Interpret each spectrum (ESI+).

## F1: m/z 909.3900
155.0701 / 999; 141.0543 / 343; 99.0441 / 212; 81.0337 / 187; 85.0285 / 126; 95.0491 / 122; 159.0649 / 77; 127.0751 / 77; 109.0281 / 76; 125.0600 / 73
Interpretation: By mass alone: 155.0701 C8H11O3+, 141.0543 C7H9O3+, 127.0751 C7H11O2+, 125.0600 C7H9O2+, 99.0441 C5H7O2+, 95.0491 C6H7O+, 85.0285 C4H5O2+, 81.0337 C5H5O+. Formula: undetermined. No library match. It comes off at 4.5 min.

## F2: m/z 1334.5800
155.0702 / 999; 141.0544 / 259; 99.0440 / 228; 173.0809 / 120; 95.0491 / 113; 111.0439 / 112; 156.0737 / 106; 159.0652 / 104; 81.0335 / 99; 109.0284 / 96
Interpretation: By mass alone: 159.0652 C7H11O4+, 155.0702 C8H11O3+, 141.0544 C7H9O3+, 111.0439 C6H7O2+, 109.0284 C6H5O2+, 99.0440 C5H7O2+, 95.0491 C6H7O+, 81.0335 C5H5O+. Formula: undetermined. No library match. It comes off at 5.0 min.

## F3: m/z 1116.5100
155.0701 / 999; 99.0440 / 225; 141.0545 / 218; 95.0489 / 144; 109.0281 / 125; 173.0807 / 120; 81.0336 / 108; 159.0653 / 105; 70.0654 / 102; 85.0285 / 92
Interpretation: By mass alone: 155.0701 C8H11O3+, 141.0545 C7H9O3+, 99.0440 C5H7O2+, 95.0489 C6H7O+, 85.0285 C4H5O2+, 81.0336 C5H5O+, 70.0654 C4H8N+. Formula: undetermined. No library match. It comes off at 5.0 min.

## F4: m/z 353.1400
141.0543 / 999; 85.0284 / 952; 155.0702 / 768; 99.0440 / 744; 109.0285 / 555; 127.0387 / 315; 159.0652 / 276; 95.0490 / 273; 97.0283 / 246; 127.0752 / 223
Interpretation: By mass alone: 159.0652 C7H11O4+, 155.0702 C8H11O3+, 141.0543 C7H9O3+, 127.0752 C7H11O2+, 127.0387 C6H7O3+, 109.0285 C6H5O2+, 99.0440 C5H7O2+, 97.0283 C5H5O2+, 95.0490 C6H7O+, 85.0284 C4H5O2+. Formula: undetermined. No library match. It comes off at 5.0 min.

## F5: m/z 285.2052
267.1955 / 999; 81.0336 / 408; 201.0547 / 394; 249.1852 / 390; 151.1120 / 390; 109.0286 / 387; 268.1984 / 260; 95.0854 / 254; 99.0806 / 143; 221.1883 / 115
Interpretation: C16H29O4+; most likely C16H28O4 as [M+H]+. No structure assigned. It comes off at 5.3 min.
Fragment ions: 81.0336 C5H5O+; 95.0854 C7H11+; 99.0806 C6H11O+; 109.0286 C6H5O2+; 151.1120 C10H15O+; 249.1852 C16H25O2+ (2 H2O lost); 267.1955 C16H27O3+ (H2O lost)

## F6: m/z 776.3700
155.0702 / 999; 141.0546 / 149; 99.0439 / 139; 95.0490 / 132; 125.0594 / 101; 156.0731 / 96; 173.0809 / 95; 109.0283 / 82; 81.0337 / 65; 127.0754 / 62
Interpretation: Tentative composition C36H58NO17+. It comes off at 5.3 min.
Ranked candidates for C36H54O17 [M+NH4]+: COC1C(O)C(O)C(OC(=O)c2cc(CC=C(C)C)c(OC3OC(COC4OCC(O)C(O)C4O)C(O)C(O)C3O)c(CC=C(C)C)c2)C(OC)C1O: 14%; COC1C(O)C(OC)C(O)C(OC(=O)c2cc(CC=C(C)C)c(OC3OC(COC4OCC(O)C(O)C4O)C(O)C(O)C3O)c(CC=C(C)C)c2)C1O: 9%; something else: 77%
Fragment ions: 81.0337 C5H5O+; 95.0490 C6H7O+; 99.0439 C5H7O2+; 109.0283 C6H5O2+; 125.0594 C7H9O2+; 127.0754 C7H11O2+; 141.0546 C7H9O3+; 155.0702 C8H11O3+; 173.0809 C8H13O4+

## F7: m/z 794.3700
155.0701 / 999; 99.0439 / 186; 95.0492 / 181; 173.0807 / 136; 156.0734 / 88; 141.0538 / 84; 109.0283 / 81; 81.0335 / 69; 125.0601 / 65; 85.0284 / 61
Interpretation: By mass alone: 155.0701 C8H11O3+, 125.0601 C7H9O2+, 109.0283 C6H5O2+, 99.0439 C5H7O2+, 95.0492 C6H7O+, 85.0284 C4H5O2+, 81.0335 C5H5O+. Formula: undetermined. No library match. It comes off at 5.3 min.

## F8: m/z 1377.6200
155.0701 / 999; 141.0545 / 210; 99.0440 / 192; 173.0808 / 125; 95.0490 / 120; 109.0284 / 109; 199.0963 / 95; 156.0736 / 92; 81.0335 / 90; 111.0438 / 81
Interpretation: By mass alone: 155.0701 C8H11O3+, 141.0545 C7H9O3+, 111.0438 C6H7O2+, 109.0284 C6H5O2+, 99.0440 C5H7O2+, 95.0490 C6H7O+, 81.0335 C5H5O+. Formula: undetermined. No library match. It comes off at 5.4 min.

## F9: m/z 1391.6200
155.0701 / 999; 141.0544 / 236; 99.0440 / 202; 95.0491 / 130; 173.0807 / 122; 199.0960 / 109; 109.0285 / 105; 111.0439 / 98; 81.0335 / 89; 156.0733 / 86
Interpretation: By mass alone: 155.0701 C8H11O3+, 141.0544 C7H9O3+, 111.0439 C6H7O2+, 109.0285 C6H5O2+, 99.0440 C5H7O2+, 95.0491 C6H7O+, 81.0335 C5H5O+. Formula: undetermined. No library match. It comes off at 5.4 min.

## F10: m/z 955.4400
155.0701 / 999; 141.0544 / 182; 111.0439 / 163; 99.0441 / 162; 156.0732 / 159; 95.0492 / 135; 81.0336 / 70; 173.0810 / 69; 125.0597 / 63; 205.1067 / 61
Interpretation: By mass alone: 155.0701 C8H11O3+, 141.0544 C7H9O3+, 125.0597 C7H9O2+, 111.0439 C6H7O2+, 99.0441 C5H7O2+, 95.0492 C6H7O+, 81.0336 C5H5O+. Formula: undetermined. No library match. It comes off at 5.6 min.

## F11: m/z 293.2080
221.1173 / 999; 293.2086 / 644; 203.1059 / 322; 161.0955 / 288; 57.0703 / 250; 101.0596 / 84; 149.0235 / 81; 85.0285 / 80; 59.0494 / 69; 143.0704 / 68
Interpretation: Ion formula C16H30NaO3+; adduct and structure open. Another ion of the same compound would help confirm this. Some main peaks are unassigned, so the spectrum may be mixed. It comes off at 6.3 min.

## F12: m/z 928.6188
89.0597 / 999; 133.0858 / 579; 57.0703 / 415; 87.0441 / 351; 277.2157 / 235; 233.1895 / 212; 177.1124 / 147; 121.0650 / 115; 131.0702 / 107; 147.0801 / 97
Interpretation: [M+NH4]+ of C46H86O17; a weak lead is CC(C)(C)CC(C)(C)c1ccc(OCCOCCOCCOCCOCCOCCOCCOCCOCCOCCOCCOCCOCCOCCOCCOCCO)cc1 or something close to it. It comes off at 6.3 min.
Ranked candidates for C46H86O17 [M+NH4]+: CC(C)(C)CC(C)(C)c1ccc(OCCOCCOCCOCCOCCOCCOCCOCCOCCOCCOCCOCCOCCOCCOCCOCCO)cc1: 35%; CCCCCCCCc1ccc(OCCOCCOCCOCCOCCOCCOCCOCCOCCOCCOCCOCCOCCOCCOCCOCCO)cc1: 25%; something else: 40%
Fragment ions: 57.0703 C4H9+; 87.0441 C4H7O2+; 89.0597 C4H9O2+; 121.0650 C8H9O+; 131.0702 C6H11O3+; 133.0858 C6H13O3+; 147.0801 C10H11O+; 177.1124 C8H17O4+; 233.1895 C16H25O+; 277.2157 C18H29O2+

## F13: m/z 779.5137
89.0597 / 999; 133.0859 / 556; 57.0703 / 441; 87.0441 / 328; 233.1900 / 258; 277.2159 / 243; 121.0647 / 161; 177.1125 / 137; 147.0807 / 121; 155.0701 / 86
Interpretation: [M+H]+ of C40H74O14; best candidate, uncertain: Triton X-100.13, CC(C)(C)CC(C)(C)c1ccc(OCCOCCOCCOCCOCCOCCOCCOCCOCCOCCOCCOCCOCCO)cc1. Likely class: Benzene and substituted derivatives. It comes off at 6.3 min.
Ranked candidates for C40H74O14 [M+H]+: Triton X-100.13, CC(C)(C)CC(C)(C)c1ccc(OCCOCCOCCOCCOCCOCCOCCOCCOCCOCCOCCOCCOCCO)cc1: 54%; CCCCCCCCc1ccc(OCCOCCOCCOCCOCCOCCOCCOCCOCCOCCOCCOCCOCCO)cc1: 5%; something else: 41%
Fragment ions: 57.0703 C4H9+; 87.0441 C4H7O2+; 89.0597 C4H9O2+; 121.0647 C8H9O+; 133.0859 C6H13O3+; 147.0807 C10H11O+; 155.0701 C8H11O3+; 177.1125 C8H17O4+; 233.1900 C16H25O+; 277.2159 C18H29O2+

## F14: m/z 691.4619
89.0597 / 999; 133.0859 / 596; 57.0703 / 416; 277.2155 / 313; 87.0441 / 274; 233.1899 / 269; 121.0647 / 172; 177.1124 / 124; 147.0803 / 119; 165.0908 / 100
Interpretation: [M+H]+ of C36H66O12; best candidate, uncertain: Octoxynol-11, CC(C)(C)CC(C)(C)c1ccc(OCCOCCOCCOCCOCCOCCOCCOCCOCCOCCOCCO)cc1. It comes off at 6.3 min.
Ranked candidates for C36H66O12 [M+H]+: Octoxynol-11, CC(C)(C)CC(C)(C)c1ccc(OCCOCCOCCOCCOCCOCCOCCOCCOCCOCCOCCO)cc1: 53%; CCCCCCCCc1ccc(OCCOCCOCCOCCOCCOCCOCCOCCOCCOCCOCCO)cc1: 5%; something else: 42%
Fragment ions: 57.0703 C4H9+; 87.0441 C4H7O2+; 89.0597 C4H9O2+; 121.0647 C8H9O+; 133.0859 C6H13O3+; 147.0803 C10H11O+; 165.0908 C10H13O2+; 177.1124 C8H17O4+; 233.1899 C16H25O+; 277.2155 C18H29O2+

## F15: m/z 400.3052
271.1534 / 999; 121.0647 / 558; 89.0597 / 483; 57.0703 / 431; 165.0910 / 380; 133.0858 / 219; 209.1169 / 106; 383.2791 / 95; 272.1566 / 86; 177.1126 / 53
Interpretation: Likely Triton X-45(n=4), CC(C)(C)CC(C)(C)c1ccc(OCCOCCOCCOCCO)cc1 (C22H38O5, [M+NH4]+). It comes off at 6.4 min.
Ranked candidates for C22H38O5 [M+NH4]+: Triton X-45(n=4), CC(C)(C)CC(C)(C)c1ccc(OCCOCCOCCOCCO)cc1: 80%; something else: 20%
Fragment ions: 57.0703 C4H9+ (*C(C)(C)C); 121.0647 C8H9O+; 165.0910 C10H13O2+; 209.1169 C12H17O3+; 271.1534 C14H23O5+ (*c1ccc(OCCOCCOCCOCCO)cc1); 383.2791 C22H39O5+ (NH3 lost)

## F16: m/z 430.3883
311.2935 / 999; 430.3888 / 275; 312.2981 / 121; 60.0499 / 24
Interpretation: Tentative composition C25H52NO4+. It comes off at 7.0 min.
Fragment ions: 311.2935 C20H39O2+; 430.3888 precursor

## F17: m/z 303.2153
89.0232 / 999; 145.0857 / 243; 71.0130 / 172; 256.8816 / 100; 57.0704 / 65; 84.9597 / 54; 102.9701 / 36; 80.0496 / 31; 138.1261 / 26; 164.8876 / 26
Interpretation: [M+H]+ of C16H30O5; best candidate, uncertain: dibutyl 2-butoxybutanedioate, CCCCOC(=O)CC(OCCCC)C(=O)OCCCC. It comes off at 7.0 min.
Ranked candidates for C16H30O5 [M+H]+: dibutyl 2-butoxybutanedioate, CCCCOC(=O)CC(OCCCC)C(=O)OCCCC: 59%; bis(2-methylpropyl) 2-(2-methylpropoxy)butanedioate, CC(C)COC(=O)CC(OCC(C)C)C(=O)OCC(C)C: 9%; something else: 32%
Fragment ions: 57.0704 C4H9+; 71.0130 C3H3O2+; 89.0232 C3H5O3+; 145.0857 C7H13O3+

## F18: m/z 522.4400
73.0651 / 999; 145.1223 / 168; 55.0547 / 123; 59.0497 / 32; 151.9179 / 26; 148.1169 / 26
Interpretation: By mass alone: 145.1223 C8H17O2+, 73.0651 C4H9O+, 55.0547 C4H7+. Formula: undetermined. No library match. It comes off at 7.1 min.

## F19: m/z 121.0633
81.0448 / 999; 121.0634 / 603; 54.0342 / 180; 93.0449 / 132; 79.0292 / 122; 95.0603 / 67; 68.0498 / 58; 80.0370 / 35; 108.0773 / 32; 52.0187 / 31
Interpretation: By mass alone: 93.0449 C5H5N2+, 81.0448 C4H5N2+, 79.0292 C4H3N2+, 68.0498 C4H6N+, 54.0342 C3H4N+. Formula: undetermined. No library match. It comes off at 11.2 min.

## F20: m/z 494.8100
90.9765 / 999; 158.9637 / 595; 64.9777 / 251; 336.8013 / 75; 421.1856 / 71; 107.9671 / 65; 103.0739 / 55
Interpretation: Reads as inorganic or metal-containing ion. It comes off at 11.8 min.

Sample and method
Sample origin: Homo sapiens
Acquired on: Q Exactive
Preparation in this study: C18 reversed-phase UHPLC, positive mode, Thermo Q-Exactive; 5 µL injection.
Time: 10:00
Method: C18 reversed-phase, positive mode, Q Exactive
Study: SEED - - part 1 Jan 2018
Repository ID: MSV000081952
